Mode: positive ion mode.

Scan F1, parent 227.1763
100.112:100 C6H14N+
227.176:54 precursor
209.165:31 C12H21N2O+
83.086:4
What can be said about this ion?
[M+H]+ of C12H22N2O2; best candidate, uncertain: 1,8-diazacyclotetradecane-2,7-dione, O=C1CCCCC(=O)NCCCCCCN1. (p = 0.64). Retention 0.5 min.
Ranked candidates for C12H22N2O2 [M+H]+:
- 64% 1,8-diazacyclotetradecane-2,7-dione, O=C1CCCCC(=O)NCCCCCCN1
- 36% not listed

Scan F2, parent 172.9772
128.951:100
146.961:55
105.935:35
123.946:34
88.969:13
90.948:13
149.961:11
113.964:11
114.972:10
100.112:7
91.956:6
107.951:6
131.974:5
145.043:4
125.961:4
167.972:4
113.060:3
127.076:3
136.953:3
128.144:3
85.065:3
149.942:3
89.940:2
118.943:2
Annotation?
Likely inorganic or metal-containing ion. (p = 0.80). Retention 0.9 min.

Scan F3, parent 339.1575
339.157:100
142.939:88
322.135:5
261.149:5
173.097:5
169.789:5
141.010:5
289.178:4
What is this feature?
Candidate ion formulas, none certain: C16H28KO5+ (score 0.24, explains 71%). Retention 5.3 min.

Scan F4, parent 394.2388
349.181:100 C23H25O3+
195.123:13
359.187:10
380.781:7
155.805:5
Best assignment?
Tentative composition C25H32NO3+. (p = 0.54). Retention 5.4 min.

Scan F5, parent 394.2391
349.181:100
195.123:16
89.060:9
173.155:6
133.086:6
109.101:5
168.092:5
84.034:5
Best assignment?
Neutral losses: C2H7N to 349.181. By mass alone: 173.155 C10H21O2+, 109.101 C8H13+, 89.060 C4H9O2+. Retention 5.5 min.

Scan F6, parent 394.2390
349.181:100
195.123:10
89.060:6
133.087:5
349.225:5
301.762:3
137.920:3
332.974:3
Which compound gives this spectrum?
Neutral losses: C2H7N to 349.181. By mass alone: 133.087 C6H13O3+, 89.060 C4H9O2+. Retention 5.7 min.

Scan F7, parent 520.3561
363.172:100 C20H28O4P+
307.110:57 C16H20O4P+
251.046:41 C12H12O4P+
419.234:39 C24H36O4P+
475.298:24 C28H44O4P+
520.361:6 precursor
237.899:4
76.085:4
155.833:3
Annotation?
[M+NH4]+ of C30H47O4P; best candidate, uncertain: bis(2,4-ditert-butylphenyl) ethyl phosphate, CCOP(=O)(Oc1ccc(C(C)(C)C)cc1C(C)(C)C)Oc1ccc(C(C)(C)C)cc1C(C)(C)C. (p = 0.65). Retention 5.8 min.
Ranked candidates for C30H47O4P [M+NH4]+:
- 65% bis(2,4-ditert-butylphenyl) ethyl phosphate, CCOP(=O)(Oc1ccc(C(C)(C)C)cc1C(C)(C)C)Oc1ccc(C(C)(C)C)cc1C(C)(C)C
- 35% not listed

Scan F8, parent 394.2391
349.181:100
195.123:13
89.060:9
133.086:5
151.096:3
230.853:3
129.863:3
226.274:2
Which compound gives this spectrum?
Neutral losses: C2H7N to 349.181. By mass alone: 89.060 C4H9O2+. Retention 5.8 min.

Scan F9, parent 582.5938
282.279:100 C18H36NO+
281.296:36 C18H37N2+
537.535:31 C34H69N2O2+
299.306:29 C18H39N2O+
582.593:5 precursor
What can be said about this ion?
[M+NH4]+ of C36H72N2O2; a weak lead is N-[2-(hexadecanoylamino)ethyl]octadecanamide, CCCCCCCCCCCCCCCCCC(=O)NCCNC(=O)CCCCCCCCCCCCCCC or something close to it. (p = 0.65). Retention 5.8 min.
Ranked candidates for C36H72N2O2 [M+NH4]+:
- 65% N-[2-(hexadecanoylamino)ethyl]octadecanamide, CCCCCCCCCCCCCCCCCC(=O)NCCNC(=O)CCCCCCCCCCCCCCC
- 35% not listed

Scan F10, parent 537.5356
282.279:100 C18H36NO+
281.295:32 C18H37N2+
299.306:24 C18H39N2O+
537.529:17
Identity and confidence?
Likely N-[2-(hexadecanoylamino)ethyl]hexadecanamide, CCCCCCCCCCCCCCCC(=O)NCCNC(=O)CCCCCCCCCCCCCCC or a close isomer (C34H68N2O2, [M+H]+). Likely class: Fatty Acyls. (p = 0.73). Retention 5.8 min.
Ranked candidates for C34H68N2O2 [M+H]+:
- 73% N-[2-(hexadecanoylamino)ethyl]hexadecanamide, CCCCCCCCCCCCCCCC(=O)NCCNC(=O)CCCCCCCCCCCCCCC
- 4% 2-hexyl-N-[2-(2-hexyldecanoylamino)ethyl]decanamide, CCCCCCCCC(CCCCCC)C(=O)NCCNC(=O)C(CCCCCC)CCCCCCCC
- 23% not listed

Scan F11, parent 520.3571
363.173:100 C20H28O4P+
307.109:52 C16H20O4P+
419.235:52 C24H36O4P+
251.047:38 C12H12O4P+
475.297:20 C28H44O4P+
520.363:7
199.168:5
435.129:3
303.741:3
225.232:3
Best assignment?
[M+NH4]+ of C30H47O4P; best candidate, uncertain: bis(2,4-ditert-butylphenyl) ethyl phosphate, CCOP(=O)(Oc1ccc(C(C)(C)C)cc1C(C)(C)C)Oc1ccc(C(C)(C)C)cc1C(C)(C)C. (p = 0.64). Retention 5.9 min.
Ranked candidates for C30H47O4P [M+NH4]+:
- 64% bis(2,4-ditert-butylphenyl) ethyl phosphate, CCOP(=O)(Oc1ccc(C(C)(C)C)cc1C(C)(C)C)Oc1ccc(C(C)(C)C)cc1C(C)(C)C
- 36% not listed

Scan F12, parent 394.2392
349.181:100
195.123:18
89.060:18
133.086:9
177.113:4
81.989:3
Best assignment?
Neutral losses: C2H7N to 349.181. By mass alone: 89.060 C4H9O2+. Often a marker: 89.060 (polyethylene glycol unit); isomers are possible. Retention 5.9 min.

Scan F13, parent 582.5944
282.279:100 C18H36NO+
281.295:35 C18H37N2+
299.306:29 C18H39N2O+
537.535:27 C34H69N2O2+
582.595:4 precursor
Which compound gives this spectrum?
[M+NH4]+ of C36H72N2O2; a weak lead is N-[2-(hexadecanoylamino)ethyl]octadecanamide, CCCCCCCCCCCCCCCCCC(=O)NCCNC(=O)CCCCCCCCCCCCCCC or something close to it. (p = 0.65). Retention 5.9 min.
Ranked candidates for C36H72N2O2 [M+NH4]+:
- 65% N-[2-(hexadecanoylamino)ethyl]octadecanamide, CCCCCCCCCCCCCCCCCC(=O)NCCNC(=O)CCCCCCCCCCCCCCC
- 35% not listed

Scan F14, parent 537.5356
282.279:100 C18H36NO+
281.295:32 C18H37N2+
299.306:26 C18H39N2O+
537.531:14 precursor
Best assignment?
Likely N-[2-(hexadecanoylamino)ethyl]hexadecanamide, CCCCCCCCCCCCCCCC(=O)NCCNC(=O)CCCCCCCCCCCCCCC or a close isomer (C34H68N2O2, [M+H]+). Likely class: Fatty Acyls. (p = 0.73). Retention 5.9 min.
Ranked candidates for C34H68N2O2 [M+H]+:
- 73% N-[2-(hexadecanoylamino)ethyl]hexadecanamide, CCCCCCCCCCCCCCCC(=O)NCCNC(=O)CCCCCCCCCCCCCCC
- 4% 2-hexyl-N-[2-(2-hexyldecanoylamino)ethyl]decanamide, CCCCCCCCC(CCCCCC)C(=O)NCCNC(=O)C(CCCCCC)CCCCCCCC
- 23% not listed

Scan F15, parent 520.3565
363.172:100 C20H28O4P+
307.110:50 C16H20O4P+
419.235:40 C24H36O4P+
251.046:36 C12H12O4P+
475.296:17 C28H44O4P+
520.364:8
171.139:7
307.143:6
136.037:4
456.951:4
338.989:4
99.856:3
121.132:3
What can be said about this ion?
[M+NH4]+ of C30H47O4P; best candidate, uncertain: bis(2,4-ditert-butylphenyl) ethyl phosphate, CCOP(=O)(Oc1ccc(C(C)(C)C)cc1C(C)(C)C)Oc1ccc(C(C)(C)C)cc1C(C)(C)C. (p = 0.64). Retention 6.0 min.
Ranked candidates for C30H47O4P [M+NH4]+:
- 64% bis(2,4-ditert-butylphenyl) ethyl phosphate, CCOP(=O)(Oc1ccc(C(C)(C)C)cc1C(C)(C)C)Oc1ccc(C(C)(C)C)cc1C(C)(C)C
- 36% not listed

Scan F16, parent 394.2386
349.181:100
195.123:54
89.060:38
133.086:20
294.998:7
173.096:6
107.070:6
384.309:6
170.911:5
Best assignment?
Neutral losses: C2H7N to 349.181. By mass alone: 107.070 C4H11O3+, 89.060 C4H9O2+. Often a marker: 89.060 (polyethylene glycol unit); isomers are possible. Retention 6.0 min.

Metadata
Acquired on: Q Exactive
Study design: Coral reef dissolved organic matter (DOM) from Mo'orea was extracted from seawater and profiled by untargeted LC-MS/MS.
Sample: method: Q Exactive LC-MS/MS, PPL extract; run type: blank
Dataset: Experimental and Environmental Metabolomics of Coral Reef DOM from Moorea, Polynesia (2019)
